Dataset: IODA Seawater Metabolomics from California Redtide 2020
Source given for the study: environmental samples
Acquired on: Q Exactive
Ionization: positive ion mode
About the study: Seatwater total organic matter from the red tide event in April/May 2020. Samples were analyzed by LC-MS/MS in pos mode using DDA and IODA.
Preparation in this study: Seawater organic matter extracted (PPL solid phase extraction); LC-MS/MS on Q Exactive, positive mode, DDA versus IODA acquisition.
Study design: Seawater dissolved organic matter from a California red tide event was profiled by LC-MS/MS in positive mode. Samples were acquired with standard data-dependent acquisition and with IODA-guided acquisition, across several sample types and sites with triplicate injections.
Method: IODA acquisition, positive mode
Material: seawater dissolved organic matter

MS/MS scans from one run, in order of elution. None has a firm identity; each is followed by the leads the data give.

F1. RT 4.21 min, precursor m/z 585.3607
(456.2810, 12)[C21H38N5O6+ (C6H11NO2 lost)] (438.2706, 35)[C21H36N5O5+ (C6H13NO3 lost)] (367.2340, 22)
(357.2129, 27)[C16H29N4O5+] (339.2024, 68) (273.1443, 15)[C12H21N2O5+]
(270.1807, 20)[C13H24N3O3+] (268.1652, 20)[C13H22N3O3+] (240.1340, 55)[C11H18N3O3+]
(229.1545, 11)[C11H21N2O3+] (199.1439, 83)[C10H19N2O2+] (197.1283, 12)[C10H17N2O2+]
(171.1490, 100)[C9H19N2O+] (169.1334, 16)[C9H17N2O+] (136.0756, 17)[C8H10NO+]
(130.0863, 81)[C6H12NO2+] (116.0708, 11)[C5H10NO2+] (86.0969, 29)[C5H12N+]
Tentative composition C27H49N6O8+. Another ion of the same compound would help confirm this. Estimated probability 0.68.

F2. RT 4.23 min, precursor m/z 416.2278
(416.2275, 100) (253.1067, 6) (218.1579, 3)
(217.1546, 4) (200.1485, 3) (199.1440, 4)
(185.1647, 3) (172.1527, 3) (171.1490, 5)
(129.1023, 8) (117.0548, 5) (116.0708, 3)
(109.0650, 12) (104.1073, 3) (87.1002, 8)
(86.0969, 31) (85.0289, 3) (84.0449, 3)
By mass alone: 171.1490 C9H19N2O+, 129.1023 C6H13N2O+, 117.0548 C5H9O3+, 116.0708 C5H10NO2+, 109.0650 C7H9O+, 104.1073 C5H14NO+, 86.0969 C5H12N+, 85.0289 C4H5O2+, 84.0449 C4H6NO+. Commonly read as 86.0969 (leucine or isoleucine immonium), though other structures fit. No formula scored well. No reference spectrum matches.

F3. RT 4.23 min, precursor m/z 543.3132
(467.2496, 4) (357.2129, 12)[C16H29N4O5+ (C8H14N2O3 lost)] (340.1864, 5)[C16H26N3O5+]
(339.2026, 4) (323.1597, 14)[C16H23N2O5+] (301.1502, 5)[C12H21N4O5+]
(281.1495, 7)[C14H21N2O4+] (243.1700, 100)[C12H23N2O3+] (212.1028, 4)[C9H14N3O3+]
(187.1075, 12)[C8H15N2O3+] (183.1490, 4) (167.0814, 5)[C8H11N2O2+]
(159.1127, 36)[C7H15N2O2+] (155.0814, 9)[C7H11N2O2+] (146.1174, 9)[C7H16NO2+]
(116.0708, 4) (87.0558, 15)[C3H7N2O+] (86.0969, 17)[C5H12N+]
Tentative composition C24H43N6O8+. Another ion of the same compound would help confirm this. Estimated probability 0.68.

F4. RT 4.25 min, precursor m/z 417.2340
(417.2310, 31)[C18H33N4O7+ (precursor)] (254.1131, 32)[C11H16N3O4+ (C7H17NO3 lost)] (226.1184, 10)[C10H16N3O3+ (C8H17NO4 lost)]
(217.1544, 15)[C10H21N2O3+] (201.1232, 19)[C9H17N2O3+] (187.1439, 12)[C9H19N2O2+]
(173.1283, 27)[C8H17N2O2+] (146.1174, 15)[C7H16NO2+] (143.1178, 15)[C7H15N2O+]
(143.0814, 29)[C6H11N2O2+] (129.1023, 9)[C6H13N2O+] (129.0658, 16)[C5H9N2O2+]
(120.0809, 8)[C8H10N+] (116.0708, 36)[C5H10NO2+] (98.0604, 18)[C5H8NO+]
(86.0969, 100)[C5H12N+] (84.0813, 10)[C5H10N+] (84.0449, 24)[C4H6NO+]
C18H33N4O7+; most likely C18H32N4O7 as [M+H]+. No structure assigned. Estimated probability 0.71.

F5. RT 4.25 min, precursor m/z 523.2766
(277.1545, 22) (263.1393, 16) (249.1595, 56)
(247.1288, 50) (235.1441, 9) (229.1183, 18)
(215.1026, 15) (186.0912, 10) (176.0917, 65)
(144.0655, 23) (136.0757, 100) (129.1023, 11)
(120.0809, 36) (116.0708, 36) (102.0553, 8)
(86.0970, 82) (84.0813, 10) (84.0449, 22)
By mass alone: 144.0655 C6H10NO3+, 136.0757 C8H10NO+, 129.1023 C6H13N2O+, 120.0809 C8H10N+, 116.0708 C5H10NO2+, 102.0553 C4H8NO2+, 86.0970 C5H12N+, 84.0813 C5H10N+, 84.0449 C4H6NO+. Commonly read as 136.0757 (tyrosine immonium), 120.0809 (phenylalanine immonium), 86.0970 (leucine or isoleucine immonium), though other structures fit. No formula scored well. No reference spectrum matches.

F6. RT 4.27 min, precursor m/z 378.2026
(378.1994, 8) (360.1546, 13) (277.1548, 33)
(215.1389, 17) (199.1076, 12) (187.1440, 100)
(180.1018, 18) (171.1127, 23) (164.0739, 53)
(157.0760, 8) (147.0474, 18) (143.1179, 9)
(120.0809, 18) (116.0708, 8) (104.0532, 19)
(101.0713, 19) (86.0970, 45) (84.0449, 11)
By mass alone: 171.1127 C8H15N2O2+, 157.0760 C10H9N2+, 143.1179 C7H15N2O+, 120.0809 C8H10N+, 116.0708 C5H10NO2+, 101.0713 C4H9N2O+, 86.0970 C5H12N+, 84.0449 C4H6NO+. Commonly read as 120.0809 (phenylalanine immonium), 86.0970 (leucine or isoleucine immonium), though other structures fit. No formula scored well. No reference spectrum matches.

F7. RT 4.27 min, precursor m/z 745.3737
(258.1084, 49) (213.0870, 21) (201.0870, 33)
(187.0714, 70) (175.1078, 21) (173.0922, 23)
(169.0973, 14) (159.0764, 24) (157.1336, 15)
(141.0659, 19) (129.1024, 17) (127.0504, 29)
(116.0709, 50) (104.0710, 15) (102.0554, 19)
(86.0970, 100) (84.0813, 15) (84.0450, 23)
By mass alone: 173.0922 C7H13N2O3+, 169.0973 C8H13N2O2+, 159.0764 C6H11N2O3+, 157.1336 C8H17N2O+, 141.0659 C6H9N2O2+, 129.1024 C6H13N2O+, 127.0504 C5H7N2O2+, 116.0709 C5H10NO2+, 104.0710 C4H10NO2+, 102.0554 C4H8NO2+, 86.0970 C5H12N+, 84.0813 C5H10N+, 84.0450 C4H6NO+. Commonly read as 86.0970 (leucine or isoleucine immonium), 84.0813 (lysine or pipecolate immonium), 84.0450 (glutamate or glutamine fragment), though other structures fit. No formula scored well. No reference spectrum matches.

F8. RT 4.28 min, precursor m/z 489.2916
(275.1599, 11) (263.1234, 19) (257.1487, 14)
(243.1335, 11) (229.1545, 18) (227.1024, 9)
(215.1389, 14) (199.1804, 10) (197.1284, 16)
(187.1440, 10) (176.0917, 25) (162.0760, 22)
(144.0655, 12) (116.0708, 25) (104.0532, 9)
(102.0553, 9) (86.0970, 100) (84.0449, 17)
By mass alone: 162.0760 C6H12NO4+, 144.0655 C6H10NO3+, 116.0708 C5H10NO2+, 102.0553 C4H8NO2+, 86.0970 C5H12N+, 84.0449 C4H6NO+. Commonly read as 86.0970 (leucine or isoleucine immonium), 84.0449 (glutamate or glutamine fragment), though other structures fit. Candidate ion formulas, none certain: C22H41N4O8+ (92% of fragment height). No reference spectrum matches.

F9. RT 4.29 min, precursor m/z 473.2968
(275.1599, 19)[C12H23N2O5+ (C10H18N2O2 lost)] (261.1445, 10)[C11H21N2O5+] (257.1486, 13)
(243.1334, 23)[C11H19N2O4+] (229.1544, 17)[C11H21N2O3+] (215.1389, 7)[C10H19N2O3+]
(213.1596, 16)[C11H21N2O2+] (199.1804, 9)[C11H23N2O+] (199.1441, 16)[C10H19N2O2+]
(197.1284, 13)[C10H17N2O2+] (185.1647, 24)[C10H21N2O+] (176.0917, 38)[C7H14NO4+]
(171.1491, 17)[C9H19N2O+] (144.0655, 12)[C6H10NO3+] (129.1023, 7)[C6H13N2O+]
(116.0708, 29)[C5H10NO2+] (86.0970, 100)[C5H12N+] (84.0449, 15)[C4H6NO+]
Tentative composition C22H41N4O7+. Estimated probability 0.65.

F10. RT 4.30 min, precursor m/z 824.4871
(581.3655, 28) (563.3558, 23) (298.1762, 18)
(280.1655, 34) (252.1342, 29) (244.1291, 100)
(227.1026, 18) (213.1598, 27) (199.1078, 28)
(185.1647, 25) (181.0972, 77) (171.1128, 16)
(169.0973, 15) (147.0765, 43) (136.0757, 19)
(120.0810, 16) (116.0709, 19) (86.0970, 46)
By mass alone: 171.1128 C8H15N2O2+, 169.0973 C8H13N2O2+, 147.0765 C5H11N2O3+, 136.0757 C8H10NO+, 120.0810 C8H10N+, 116.0709 C5H10NO2+, 86.0970 C5H12N+. Commonly read as 136.0757 (tyrosine immonium), 120.0810 (phenylalanine immonium), 86.0970 (leucine or isoleucine immonium), though other structures fit. No formula scored well. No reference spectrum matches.

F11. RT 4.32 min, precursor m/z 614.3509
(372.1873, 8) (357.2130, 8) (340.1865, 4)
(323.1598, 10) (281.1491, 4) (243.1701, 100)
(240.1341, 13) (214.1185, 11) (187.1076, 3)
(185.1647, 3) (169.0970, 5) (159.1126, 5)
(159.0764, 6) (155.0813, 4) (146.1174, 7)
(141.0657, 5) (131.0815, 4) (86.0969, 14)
By mass alone: 159.1126 C7H15N2O2+, 159.0764 C6H11N2O3+, 146.1174 C7H16NO2+, 86.0969 C5H12N+. No formula scored well. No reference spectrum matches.

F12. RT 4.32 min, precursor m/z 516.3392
(516.3421, 14)[C24H46N5O7+ (precursor)] (270.1809, 12)[C13H24N3O3+] (243.1336, 13)[C11H19N2O4+]
(228.1340, 13)[C10H18N3O3+] (215.1388, 20)[C10H19N2O3+] (213.1596, 11)[C11H21N2O2+]
(185.1646, 18)[C10H21N2O+] (185.1285, 13)[C9H17N2O2+] (183.1127, 10)[C9H15N2O2+]
(176.0916, 26)[C7H14NO4+] (157.1334, 15)[C8H17N2O+] (144.0654, 10)[C6H10NO3+]
(143.1178, 13)[C7H15N2O+] (129.1023, 33)[C6H13N2O+] (116.0708, 27)[C5H10NO2+]
(86.0969, 100)[C5H12N+] (84.0813, 39)[C5H10N+] (84.0449, 13)[C4H6NO+]
Tentative composition C24H46N5O7+. The call may need more than this one scan. Estimated probability 0.69.

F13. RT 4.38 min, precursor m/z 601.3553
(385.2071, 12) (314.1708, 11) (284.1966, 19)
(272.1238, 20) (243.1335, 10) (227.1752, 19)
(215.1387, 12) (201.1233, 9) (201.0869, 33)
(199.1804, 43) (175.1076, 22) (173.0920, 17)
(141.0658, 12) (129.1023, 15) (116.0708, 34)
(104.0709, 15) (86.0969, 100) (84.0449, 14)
By mass alone: 173.0920 C7H13N2O3+, 141.0658 C6H9N2O2+, 129.1023 C6H13N2O+, 116.0708 C5H10NO2+, 104.0709 C4H10NO2+, 86.0969 C5H12N+, 84.0449 C4H6NO+. Commonly read as 86.0969 (leucine or isoleucine immonium), though other structures fit. Candidate ion formulas, none certain: C27H49N6O9+ (100% of fragment height). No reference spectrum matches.

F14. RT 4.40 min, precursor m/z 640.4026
(466.3021, 6)[C23H40N5O5+ (C7H14N2O3 lost)] (428.2503, 48)[C19H34N5O6+] (360.1584, 10)
(325.1870, 25)[C15H25N4O4+] (297.1919, 12) (254.1497, 63)[C12H20N3O3+]
(231.1162, 9)[C18H15+] (226.1548, 17)[C11H20N3O2+] (203.1211, 11)
(201.1233, 14)[C9H17N2O3+] (185.1648, 7)[C10H21N2O+] (175.1077, 7)[C7H15N2O3+]
(171.1127, 6)[C8H15N2O2+] (155.1173, 10)[C8H15N2O+] (155.0815, 100)[C7H11N2O2+]
(129.1023, 5)[C6H13N2O+] (127.0867, 10)[C6H11N2O+] (86.0970, 16)[C5H12N+]
C30H54N7O8+; most likely C30H53N7O8 as [M+H]+. No structure assigned. Estimated probability 0.83.

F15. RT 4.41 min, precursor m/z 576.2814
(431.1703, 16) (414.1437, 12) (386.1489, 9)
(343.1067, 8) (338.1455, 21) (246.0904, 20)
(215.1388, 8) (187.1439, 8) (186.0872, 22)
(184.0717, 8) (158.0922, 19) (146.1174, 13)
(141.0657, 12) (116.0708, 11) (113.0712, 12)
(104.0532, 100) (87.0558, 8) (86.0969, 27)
By mass alone: 158.0922 C6H12N3O2+, 146.1174 C7H16NO2+, 141.0657 C6H9N2O2+, 116.0708 C5H10NO2+, 113.0712 C5H9N2O+, 87.0558 C3H7N2O+, 86.0969 C5H12N+. No formula scored well. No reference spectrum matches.

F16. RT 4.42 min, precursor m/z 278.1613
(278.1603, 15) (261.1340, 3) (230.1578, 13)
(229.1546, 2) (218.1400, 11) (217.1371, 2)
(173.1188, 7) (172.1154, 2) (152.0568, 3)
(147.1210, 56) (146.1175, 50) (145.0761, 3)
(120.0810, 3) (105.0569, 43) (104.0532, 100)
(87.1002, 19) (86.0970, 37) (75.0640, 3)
C12H25N2O3S+; most likely C12H24N2O3S as [M+H]+. No structure assigned. Likely class: Carboxylic acids and derivatives. The selected precursor is its M+1 isotope peak. Estimated probability 0.86.

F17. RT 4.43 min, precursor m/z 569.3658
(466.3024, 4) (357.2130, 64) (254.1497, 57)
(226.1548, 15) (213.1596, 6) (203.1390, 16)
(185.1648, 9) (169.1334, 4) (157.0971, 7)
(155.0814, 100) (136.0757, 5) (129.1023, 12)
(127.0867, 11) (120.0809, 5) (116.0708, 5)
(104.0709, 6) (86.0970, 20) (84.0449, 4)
By mass alone: 157.0971 C7H13N2O2+, 155.0814 C7H11N2O2+, 136.0757 C8H10NO+, 129.1023 C6H13N2O+, 127.0867 C6H11N2O+, 116.0708 C5H10NO2+, 104.0709 C4H10NO2+, 86.0970 C5H12N+. Commonly read as 86.0970 (leucine or isoleucine immonium), though other structures fit. Candidate ion formulas, none certain: C27H49N6O7+ (100% of fragment height). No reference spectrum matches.

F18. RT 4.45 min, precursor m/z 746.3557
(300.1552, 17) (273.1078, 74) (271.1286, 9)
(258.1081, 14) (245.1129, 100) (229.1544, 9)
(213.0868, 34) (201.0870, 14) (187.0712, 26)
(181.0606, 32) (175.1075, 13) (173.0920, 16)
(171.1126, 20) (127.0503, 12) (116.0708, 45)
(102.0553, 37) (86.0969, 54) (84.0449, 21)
By mass alone: 173.0920 C7H13N2O3+, 171.1126 C8H15N2O2+, 127.0503 C5H7N2O2+, 116.0708 C5H10NO2+, 102.0553 C4H8NO2+, 86.0969 C5H12N+, 84.0449 C4H6NO+. Commonly read as 86.0969 (leucine or isoleucine immonium), 84.0449 (glutamate or glutamine fragment), though other structures fit. No formula scored well. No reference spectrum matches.

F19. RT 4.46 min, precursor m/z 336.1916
(237.1233, 6)[C12H17N2O3+ (C5H9NO lost)] (205.0971, 13)[C11H13N2O2+ (C6H13NO2 lost)] (204.1242, 18)
(189.1231, 6)[C8H17N2O3+ (C9H9NO lost)] (180.1017, 12)[C10H14NO2+ (C7H12N2O2 lost)] (177.1021, 38)[C10H13N2O+ (C7H13NO3 lost)]
(166.0861, 3) (155.0702, 5)[C8H11O3+ (C9H15N3O lost)] (148.0616, 7)
(143.1178, 20)[C7H15N2O+ (C10H11NO3 lost)] (136.0617, 10) (132.1019, 9)[C6H14NO2+]
(129.1023, 5)[C6H13N2O+] (129.0547, 7)[C6H9O3+] (120.0809, 100)[C8H10N+]
(101.0601, 3) (86.0969, 33)[C5H12N+] (84.0813, 4)[C5H10N+]
Tentatively Gly-Leu-Phe, CC(C)CC(NC(=O)CN)C(=O)NC(Cc1ccccc1)C(=O)O or a related isomer (C17H25N3O4, [M+H]+). Estimated probability 0.51.
Structure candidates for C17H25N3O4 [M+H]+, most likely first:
  Gly-Leu-Phe, CC(C)CC(NC(=O)CN)C(=O)NC(Cc1ccccc1)C(=O)O, p=0.19
  Leu-Gly-Phe, CC(C)CC(N)C(=O)NCC(=O)NC(Cc1ccccc1)C(=O)O, p=0.06
  Gly-Ile-Phe, CCC(C)C(NC(=O)CN)C(=O)NC(Cc1ccccc1)C(=O)O, p=0.06
  Gly-Phe-Leu, CC(C)CC(NC(=O)C(Cc1ccccc1)NC(=O)CN)C(=O)O, p=0.03
  other, p=0.66

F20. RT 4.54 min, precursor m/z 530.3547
(530.3572, 18)[C25H48N5O7+ (precursor)] (367.2338, 14)[C18H31N4O4+ (C7H17NO3 lost)] (272.1602, 25)[C12H22N3O4+]
(257.1493, 14)[C12H21N2O4+] (254.1497, 20)[C12H20N3O3+] (229.1545, 21)[C11H21N2O3+]
(215.1387, 18)[C10H19N2O3+] (213.1595, 16)[C11H21N2O2+] (211.1439, 12)[C11H19N2O2+]
(197.1284, 12)[C10H17N2O2+] (185.1647, 19)[C10H21N2O+] (146.1175, 16)[C7H16NO2+]
(143.1179, 12)[C7H15N2O+] (129.1023, 35)[C6H13N2O+] (116.0708, 32)[C5H10NO2+]
(86.0969, 100)[C5H12N+] (84.0813, 40)[C5H10N+] (84.0449, 14)[C4H6NO+]
Tentative composition C25H48N5O7+. The call may need more than this one scan. Estimated probability 0.52.

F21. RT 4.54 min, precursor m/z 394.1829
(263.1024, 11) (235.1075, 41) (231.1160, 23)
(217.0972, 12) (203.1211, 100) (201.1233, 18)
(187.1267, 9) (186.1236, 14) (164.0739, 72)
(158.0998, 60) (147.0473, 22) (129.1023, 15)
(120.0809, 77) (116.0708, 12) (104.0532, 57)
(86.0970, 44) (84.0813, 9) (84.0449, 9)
By mass alone: 129.1023 C6H13N2O+, 120.0809 C8H10N+, 116.0708 C5H10NO2+, 86.0970 C5H12N+, 84.0813 C5H10N+, 84.0449 C4H6NO+. Commonly read as 120.0809 (phenylalanine immonium), 86.0970 (leucine or isoleucine immonium), though other structures fit. No formula scored well. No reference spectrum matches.

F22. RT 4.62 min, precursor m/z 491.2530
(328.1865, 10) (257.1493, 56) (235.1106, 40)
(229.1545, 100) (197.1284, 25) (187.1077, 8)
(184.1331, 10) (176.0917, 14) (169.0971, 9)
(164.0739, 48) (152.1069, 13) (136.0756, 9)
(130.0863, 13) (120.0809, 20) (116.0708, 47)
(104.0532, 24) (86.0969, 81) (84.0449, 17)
By mass alone: 169.0971 C8H13N2O2+, 152.1069 C9H14NO+, 136.0756 C8H10NO+, 130.0863 C6H12NO2+, 120.0809 C8H10N+, 116.0708 C5H10NO2+, 86.0969 C5H12N+, 84.0449 C4H6NO+. Commonly read as 120.0809 (phenylalanine immonium), 86.0969 (leucine or isoleucine immonium), 84.0449 (glutamate or glutamine fragment), though other structures fit. No formula scored well. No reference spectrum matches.

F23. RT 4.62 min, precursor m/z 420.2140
(420.2086, 3) (289.1753, 10)[C13H25N2O5+ (C5H9NOS lost)] (273.1441, 14)[C12H21N2O5+ (C6H13NOS lost)]
(245.1308, 10) (217.1364, 54)[C10H21N2OS+] (176.0915, 100)[C7H14NO4+]
(172.1153, 33)[C9H18NS+] (169.1334, 6)[C9H17N2O+] (159.0650, 7)[C7H11O4+]
(158.0810, 10)[C7H12NO3+] (144.0654, 40)[C6H10NO3+] (130.0862, 5)[C6H12NO2+]
(129.1022, 3) (120.0809, 10)[C8H10N+] (116.0707, 26)[C5H10NO2+]
(104.0531, 25)[C4H10NS+] (86.0969, 21)[C5H12N+] (84.0449, 18)[C4H6NO+]
C18H34N3O6S+; most likely C18H33N3O6S as [M+H]+. No structure assigned. Estimated probability 0.82.

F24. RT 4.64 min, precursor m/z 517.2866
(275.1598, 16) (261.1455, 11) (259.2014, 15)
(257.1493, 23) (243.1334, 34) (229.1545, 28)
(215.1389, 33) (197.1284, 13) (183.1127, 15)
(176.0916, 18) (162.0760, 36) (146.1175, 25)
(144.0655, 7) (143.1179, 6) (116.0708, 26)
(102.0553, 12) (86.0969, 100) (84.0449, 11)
By mass alone: 162.0760 C6H12NO4+, 146.1175 C7H16NO2+, 144.0655 C6H10NO3+, 143.1179 C7H15N2O+, 116.0708 C5H10NO2+, 102.0553 C4H8NO2+, 86.0969 C5H12N+, 84.0449 C4H6NO+. Commonly read as 86.0969 (leucine or isoleucine immonium), though other structures fit. No formula scored well. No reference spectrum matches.

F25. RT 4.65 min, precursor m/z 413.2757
(413.2756, 30)[C20H37N4O5+ (precursor)] (314.2070, 29)[C15H28N3O4+ (C5H9NO lost)] (268.1653, 35)[C13H22N3O3+ (C7H15NO2 lost)]
(245.1857, 12)[C12H25N2O3+ (C8H12N2O2 lost)] (243.1701, 69)[C12H23N2O3+ (C8H14N2O2 lost)] (217.1545, 22)[C10H21N2O3+ (C10H16N2O2 lost)]
(197.1283, 53)[C10H17N2O2+] (185.1282, 12)[C9H17N2O2+] (171.1126, 25)[C8H15N2O2+]
(169.1334, 83)[C9H17N2O+] (169.0970, 94)[C8H13N2O2+] (157.1335, 13)[C8H17N2O+]
(146.1174, 47)[C7H16NO2+] (143.1178, 34)[C7H15N2O+] (141.1021, 80)[C7H13N2O+]
(130.0863, 100)[C6H12NO2+] (116.0708, 13)[C5H10NO2+] (86.0969, 86)[C5H12N+]
C20H37N4O5+; most likely C20H36N4O5 as [M+H]+. No structure assigned. Estimated probability 0.84.
